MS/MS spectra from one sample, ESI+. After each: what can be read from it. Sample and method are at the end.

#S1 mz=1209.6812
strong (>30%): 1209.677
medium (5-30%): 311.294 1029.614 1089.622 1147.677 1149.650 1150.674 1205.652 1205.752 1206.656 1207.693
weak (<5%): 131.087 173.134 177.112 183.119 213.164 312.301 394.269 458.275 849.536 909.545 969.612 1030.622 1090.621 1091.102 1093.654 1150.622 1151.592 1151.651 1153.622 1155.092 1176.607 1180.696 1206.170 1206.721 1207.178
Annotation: Mass differences fit C4H8 to 1153.622, C6H12O6 to 1029.614. No confident formula. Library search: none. Eluted at 7.9 min.

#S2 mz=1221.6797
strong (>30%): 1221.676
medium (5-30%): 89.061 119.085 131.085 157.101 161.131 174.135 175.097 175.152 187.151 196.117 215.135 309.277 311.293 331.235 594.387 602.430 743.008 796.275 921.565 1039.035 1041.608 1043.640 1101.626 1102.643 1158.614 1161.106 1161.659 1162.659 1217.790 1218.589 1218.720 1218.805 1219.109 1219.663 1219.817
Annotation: Mass differences fit C2H4O2 to 1161.659. Low-mass fragments fit 157.101 C12H13+, 131.085 C10H11+, 119.085 C9H11+. No confident formula. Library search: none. Eluted at 7.9 min.

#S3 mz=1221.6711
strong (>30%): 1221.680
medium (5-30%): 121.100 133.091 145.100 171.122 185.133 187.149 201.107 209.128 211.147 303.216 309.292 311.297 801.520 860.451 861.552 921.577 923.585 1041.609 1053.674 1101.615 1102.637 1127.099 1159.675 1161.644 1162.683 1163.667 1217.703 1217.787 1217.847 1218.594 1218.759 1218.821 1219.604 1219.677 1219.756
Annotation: Mass differences fit C2H4O2 to 1161.644, C6H12O6 to 1041.609. Low-mass fragments fit 145.100 C11H13+. No confident formula. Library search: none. Eluted at 7.9 min.

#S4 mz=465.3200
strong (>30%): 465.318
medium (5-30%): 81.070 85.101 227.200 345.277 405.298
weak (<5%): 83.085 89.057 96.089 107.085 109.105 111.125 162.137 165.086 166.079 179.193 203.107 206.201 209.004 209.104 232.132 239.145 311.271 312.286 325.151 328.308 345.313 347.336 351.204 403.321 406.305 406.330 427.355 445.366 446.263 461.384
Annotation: Best ion formula, uncertain: C25H46NaO6+. A better scan would help confirm this. Eluted at 7.8 min.

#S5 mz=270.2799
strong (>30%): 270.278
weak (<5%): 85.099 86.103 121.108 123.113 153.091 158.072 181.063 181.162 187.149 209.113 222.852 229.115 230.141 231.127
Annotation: Best ion formula, uncertain: C17H36NO+. A better scan would help confirm this. Eluted at 7.7 min.

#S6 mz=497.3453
strong (>30%): 133.086 311.294 [C20H39O2+] 497.344 [C26H50NaO7+ (precursor)]
medium (5-30%): 87.045 [C4H7O2+] 89.060 177.114 221.140 312.299
weak (<5%): 135.118 155.101
Annotation: Best ion formula, uncertain: C26H50NaO7+. Eluted at 8.0 min.

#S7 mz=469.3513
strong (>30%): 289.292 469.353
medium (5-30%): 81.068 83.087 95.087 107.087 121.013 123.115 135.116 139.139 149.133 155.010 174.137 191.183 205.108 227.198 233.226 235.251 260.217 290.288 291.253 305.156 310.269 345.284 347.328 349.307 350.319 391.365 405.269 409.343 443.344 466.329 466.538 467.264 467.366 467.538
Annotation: Best ion formula, uncertain: C27H49O6+. A better scan would help confirm this. Eluted at 7.9 min.

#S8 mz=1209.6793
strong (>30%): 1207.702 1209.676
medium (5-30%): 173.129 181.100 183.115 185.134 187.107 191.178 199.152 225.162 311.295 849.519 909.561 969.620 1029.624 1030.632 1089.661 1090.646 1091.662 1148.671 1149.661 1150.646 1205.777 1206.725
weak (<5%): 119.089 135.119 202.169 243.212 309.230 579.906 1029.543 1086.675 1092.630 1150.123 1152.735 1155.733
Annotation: Mass differences fit C2H4O2 to 1149.661. No confident formula. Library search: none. Eluted at 7.9 min.

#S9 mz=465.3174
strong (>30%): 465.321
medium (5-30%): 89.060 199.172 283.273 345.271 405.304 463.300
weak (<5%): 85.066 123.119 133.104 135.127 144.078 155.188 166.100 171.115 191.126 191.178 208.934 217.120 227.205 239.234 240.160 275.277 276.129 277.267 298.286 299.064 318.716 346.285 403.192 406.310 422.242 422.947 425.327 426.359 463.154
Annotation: Best ion formula, uncertain: C25H46NaO6+. A better scan would help confirm this. Eluted at 7.8 min.

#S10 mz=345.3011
strong (>30%): 283.263 [C18H35O2+ loss of C2H6O2]
medium (5-30%): 239.238 [C16H31O+] 284.269
Annotation: Likely 2-(2-hydroxyethoxy)ethyl hexadecanoate, CCCCCCCCCCCCCCCC(=O)OCCOCCO or a close isomer (C20H40O4, [M+H]+). Eluted at 7.8 min.
Candidates for C20H40O4 [M+H]+, with the chance of each: 2-(2-hydroxyethoxy)ethyl hexadecanoate, CCCCCCCCCCCCCCCC(=O)OCCOCCO, p=0.79; not listed, p=0.21

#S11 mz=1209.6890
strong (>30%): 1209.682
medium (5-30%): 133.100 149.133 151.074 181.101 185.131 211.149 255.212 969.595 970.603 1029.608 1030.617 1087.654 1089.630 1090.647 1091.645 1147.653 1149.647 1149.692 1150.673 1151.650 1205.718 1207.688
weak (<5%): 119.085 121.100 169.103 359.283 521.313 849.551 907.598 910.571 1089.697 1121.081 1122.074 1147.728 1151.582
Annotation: Low-mass fragments fit 149.133 C11H17+, 119.085 C9H11+. No confident formula. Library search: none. Eluted at 7.9 min.

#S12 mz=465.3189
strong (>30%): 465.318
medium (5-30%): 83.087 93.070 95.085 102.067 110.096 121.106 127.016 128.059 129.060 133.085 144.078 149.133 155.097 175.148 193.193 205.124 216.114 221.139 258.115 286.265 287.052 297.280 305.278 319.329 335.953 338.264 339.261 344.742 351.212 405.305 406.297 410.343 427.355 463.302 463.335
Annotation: Best ion formula, uncertain: C25H46NaO6+. A better scan would help confirm this. Eluted at 7.8 min.

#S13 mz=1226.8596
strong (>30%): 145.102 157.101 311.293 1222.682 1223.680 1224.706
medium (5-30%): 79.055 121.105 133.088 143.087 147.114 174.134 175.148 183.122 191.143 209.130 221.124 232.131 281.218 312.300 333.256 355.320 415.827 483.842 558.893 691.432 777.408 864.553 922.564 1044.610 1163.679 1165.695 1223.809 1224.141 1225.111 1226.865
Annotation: Low-mass fragments fit 174.134 C6H16N5O+, 157.101 C12H13+. No confident formula. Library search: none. Eluted at 7.9 min.

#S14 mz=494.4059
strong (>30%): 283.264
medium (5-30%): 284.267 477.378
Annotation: Composition C26H56NO7+; not identified further. Much of the strong signal is not assigned to this ion. Eluted at 7.7 min.

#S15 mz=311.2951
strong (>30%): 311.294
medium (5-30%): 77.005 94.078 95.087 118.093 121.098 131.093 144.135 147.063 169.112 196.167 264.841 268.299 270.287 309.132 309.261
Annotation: Best ion formula, uncertain: C20H39O2+. A better scan would help confirm this. Eluted at 8.0 min.

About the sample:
Species: Homo sapiens
Acquired on: maXis impact HD
Sample: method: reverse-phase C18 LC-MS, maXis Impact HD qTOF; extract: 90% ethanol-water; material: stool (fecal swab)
Study: American Gut Phase 1 - Metabolomics
